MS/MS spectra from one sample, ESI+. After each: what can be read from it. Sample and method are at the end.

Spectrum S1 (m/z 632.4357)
101.0593 999 C5H9O2+
121.0635 125 C8H9O+
133.0836 42
145.0855 76 C7H13O3+
165.0903 153 C10H13O2+
177.1125 64 C8H17O4+
209.1207 45
233.1366 51 C11H21O5+
233.1908 232
260.2156 43
277.2150 160 C18H29O2+
278.2225 48
317.2023 76
632.4326 358 C33H62NO10+ (precursor)
Call: Tentatively CCCCCCCCc1ccc(OCCOCCOCCOCCOCCOCCOCCOCCC(=O)OCC)cc1 or a related isomer (C33H58O10, [M+NH4]+). Estimated probability 0.51. It comes off at 7.4 min.
Possible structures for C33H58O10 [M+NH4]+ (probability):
  CCC(=O)OCCOCCOCCOCCOCCOCCOCCOCCOc1ccc(C(C)(C)CC(C)(C)C)cc1 (in silico) 8%
  CCCCCCCCc1ccc(OCCOCCOCCOCCOCCOCCOCCOCCC(=O)OCC)cc1 3%
  something else 89%

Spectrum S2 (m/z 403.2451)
129.0173 71 C5H5O4+
139.0016 44
149.0958 26 C10H13O+
185.0839 44
343.2177 46
403.2447 999 C22H36NaO5+ (precursor)
Call: Tentative composition C22H36NaO5+. Estimated probability 0.87. It comes off at 7.3 min.
Possible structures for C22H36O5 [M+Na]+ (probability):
  C=C1CCC(C(C)C)C2C1C1CC(C)(O)C(OC(C)=O)CCC(C)(O)C2O1 10%
  CC(=O)OC1(C)CCC(C(C)C)C2C3OC(CC4(C)OC3(C)CCC4O)C21 8%
  CC(=O)OCC=C(CO)CCC1OC1(C)CCC=C(C)C(=O)CCC(C)C (in silico) 6%
  something else 76%

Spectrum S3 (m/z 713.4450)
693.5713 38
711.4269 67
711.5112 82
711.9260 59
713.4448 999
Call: Tentative composition C36H66NaO12+. This ion alone may not settle the call. It comes off at 8.6 min.

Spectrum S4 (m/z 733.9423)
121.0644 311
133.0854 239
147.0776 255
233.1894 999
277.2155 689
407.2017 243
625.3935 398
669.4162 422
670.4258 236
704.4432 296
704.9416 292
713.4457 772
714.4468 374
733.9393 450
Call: Low-mass fragments fit 133.0854 C6H13O3+, 121.0644 C8H9O+. It comes off at 8.9 min.

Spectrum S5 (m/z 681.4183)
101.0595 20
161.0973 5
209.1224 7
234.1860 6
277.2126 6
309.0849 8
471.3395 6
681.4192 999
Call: Tentative composition C37H61O11+. This scan alone may not settle the call. It comes off at 7.4 min.

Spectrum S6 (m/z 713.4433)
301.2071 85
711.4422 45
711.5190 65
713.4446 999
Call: The ion is C36H66NaO12+. This ion alone may not settle the call. It comes off at 8.2 min.

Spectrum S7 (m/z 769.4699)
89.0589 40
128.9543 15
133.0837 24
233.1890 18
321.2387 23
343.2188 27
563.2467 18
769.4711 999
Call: The ion is C39H70NaO13+. This ion alone may not settle the call. It comes off at 7.4 min.

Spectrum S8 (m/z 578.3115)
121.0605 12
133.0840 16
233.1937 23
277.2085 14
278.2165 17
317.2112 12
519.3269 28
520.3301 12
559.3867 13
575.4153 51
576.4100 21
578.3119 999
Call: Tentative composition C29H49NNaO7S+. This ion alone may not settle the call. It comes off at 7.4 min.

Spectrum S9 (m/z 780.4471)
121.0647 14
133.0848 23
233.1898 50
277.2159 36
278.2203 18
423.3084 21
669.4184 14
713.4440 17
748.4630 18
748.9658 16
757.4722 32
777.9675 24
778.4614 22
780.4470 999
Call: Low-mass fragments fit 121.0647 C8H9O+. It comes off at 8.8 min.

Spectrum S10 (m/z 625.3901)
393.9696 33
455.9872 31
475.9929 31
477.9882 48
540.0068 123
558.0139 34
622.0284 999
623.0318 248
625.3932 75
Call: Tentative composition C32H58NaO10+. This ion alone may not settle the call. Much of the strong signal is not assigned to this ion. It comes off at 8.7 min.

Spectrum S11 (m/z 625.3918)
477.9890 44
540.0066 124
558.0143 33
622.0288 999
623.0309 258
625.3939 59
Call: Tentative composition C32H58NaO10+. This ion alone may not settle the call. Much of the strong signal is not assigned to this ion. It comes off at 8.2 min.

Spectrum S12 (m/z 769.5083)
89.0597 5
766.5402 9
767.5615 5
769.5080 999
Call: Tentative composition C40H74NaO12+. This ion alone may not settle the call. It comes off at 7.7 min.

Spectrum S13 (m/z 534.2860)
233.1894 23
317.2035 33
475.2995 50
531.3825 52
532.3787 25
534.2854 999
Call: Tentative composition C27H45NNaO6S+. This scan alone may not settle the call. It comes off at 7.4 min.

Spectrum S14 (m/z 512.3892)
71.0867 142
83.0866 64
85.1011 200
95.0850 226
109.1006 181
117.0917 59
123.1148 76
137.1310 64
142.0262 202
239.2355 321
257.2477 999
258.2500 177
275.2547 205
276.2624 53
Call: Low-mass fragments fit 109.1006 C8H13+, 95.0850 C7H11+, 85.1011 C6H13+. It comes off at 8.2 min.

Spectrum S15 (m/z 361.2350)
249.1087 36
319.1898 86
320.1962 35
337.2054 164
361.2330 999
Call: Tentative composition C20H34NaO4+. It comes off at 7.9 min.

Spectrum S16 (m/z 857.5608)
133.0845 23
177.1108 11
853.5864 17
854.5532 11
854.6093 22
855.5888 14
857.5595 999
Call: Tentative composition C44H82NaO14+. This ion alone may not settle the call. It comes off at 7.7 min.

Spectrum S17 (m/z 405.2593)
123.0785 56 C6H12NaO+
151.0747 999 C9H11O2+
152.0778 97
191.1056 138 C12H15O2+
205.1218 80 C13H17O2+
403.2424 201
405.2610 981 C22H38NaO5+ (precursor)
Call: Tentative composition C22H38NaO5+. This scan alone may not settle the call. Estimated probability 0.61. It comes off at 7.4 min.
Possible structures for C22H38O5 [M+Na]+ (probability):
  misoprostol, CCCCC(C)(O)CC=CC1C(O)CC(=O)C1CCCCCCC(=O)OC 14%
  4-(12-hydroxyoctadec-9-enoxy)-4-oxobut-2-enoic acid, CCCCCCC(O)CC=CCCCCCCCCOC(=O)C=CC(=O)O 3%
  something else 83%

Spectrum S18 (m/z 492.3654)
80.9480 100
292.1881 923 C15H27NNaO3+
293.1907 137
489.2955 104
492.3646 999 C27H51NNaO5+ (precursor)
Call: C27H51NNaO5+; most likely C27H51NO5 as [M+Na]+. No structure assigned. Likely class: Carboxylic acids and derivatives. This ion alone may not settle the call. Estimated probability 0.88. It comes off at 8.6 min.

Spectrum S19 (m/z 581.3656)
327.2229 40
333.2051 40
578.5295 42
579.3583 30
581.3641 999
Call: The ion is C30H54NaO9+. This ion alone may not settle the call. It comes off at 8.3 min.

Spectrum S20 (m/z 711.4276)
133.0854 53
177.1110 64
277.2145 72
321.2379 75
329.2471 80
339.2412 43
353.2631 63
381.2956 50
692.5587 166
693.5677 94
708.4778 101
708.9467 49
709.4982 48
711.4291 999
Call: Low-mass fragments fit 133.0854 C6H13O3+. It comes off at 8.8 min.

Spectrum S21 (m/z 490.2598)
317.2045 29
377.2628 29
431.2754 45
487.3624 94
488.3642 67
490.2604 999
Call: Tentative composition C25H41NNaO5S+. This ion alone may not settle the call. It comes off at 7.5 min.

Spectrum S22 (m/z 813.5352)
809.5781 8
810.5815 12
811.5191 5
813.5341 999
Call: Tentative composition C42H78NaO13+. This ion alone may not settle the call. It comes off at 7.7 min.

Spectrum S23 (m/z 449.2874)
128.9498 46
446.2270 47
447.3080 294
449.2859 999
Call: Tentative composition C24H42NaO6+. This ion alone may not settle the call. It comes off at 7.6 min.

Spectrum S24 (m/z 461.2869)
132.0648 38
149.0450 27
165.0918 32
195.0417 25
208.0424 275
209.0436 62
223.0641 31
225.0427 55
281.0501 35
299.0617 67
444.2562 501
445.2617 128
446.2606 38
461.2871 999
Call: Likely siloxane background ion. This scan alone may not settle the call. Estimated probability 0.93. It comes off at 7.6 min.

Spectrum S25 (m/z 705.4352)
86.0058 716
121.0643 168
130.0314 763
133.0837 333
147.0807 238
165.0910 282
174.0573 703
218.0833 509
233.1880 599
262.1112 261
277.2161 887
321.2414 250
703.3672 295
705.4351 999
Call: Low-mass fragments fit 165.0910 C10H13O2+, 121.0643 C8H9O+. It comes off at 7.3 min.

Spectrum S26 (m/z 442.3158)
87.0437 904 C4H7O2+
103.0529 367
147.1151 326
161.1328 318 C12H17+
165.0908 999 C10H13O2+
335.1433 516
440.3865 479
Call: Tentative composition C24H44NO6+. Estimated probability 0.72. It comes off at 7.3 min.

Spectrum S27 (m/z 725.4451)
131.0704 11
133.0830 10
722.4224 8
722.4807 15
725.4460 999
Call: The ion is C37H66NaO12+. This ion alone may not settle the call. It comes off at 7.4 min.

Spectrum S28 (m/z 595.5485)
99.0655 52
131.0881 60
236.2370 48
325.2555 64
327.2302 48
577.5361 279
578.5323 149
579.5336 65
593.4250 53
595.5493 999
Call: Mass differences fit H2O to 577.5361. Low-mass fragments fit 99.0655 C3H7N4+. It comes off at 8.4 min.

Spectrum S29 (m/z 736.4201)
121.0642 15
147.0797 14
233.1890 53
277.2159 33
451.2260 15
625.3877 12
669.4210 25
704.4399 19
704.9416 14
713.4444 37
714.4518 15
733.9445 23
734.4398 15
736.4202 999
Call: Low-mass fragments fit 121.0642 C8H9O+. It comes off at 8.8 min.

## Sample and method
Source: Homo sapiens
MS platform: maXis
Study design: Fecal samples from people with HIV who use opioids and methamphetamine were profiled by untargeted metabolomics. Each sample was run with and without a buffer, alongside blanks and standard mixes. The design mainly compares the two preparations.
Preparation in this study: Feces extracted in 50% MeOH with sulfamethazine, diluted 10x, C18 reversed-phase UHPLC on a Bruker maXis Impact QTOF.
Extract: 50% methanol
Clinical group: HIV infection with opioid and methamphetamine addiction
Method: C18 RP-UHPLC, Bruker maXis Impact
Treatment: with buffer
Material: feces
Data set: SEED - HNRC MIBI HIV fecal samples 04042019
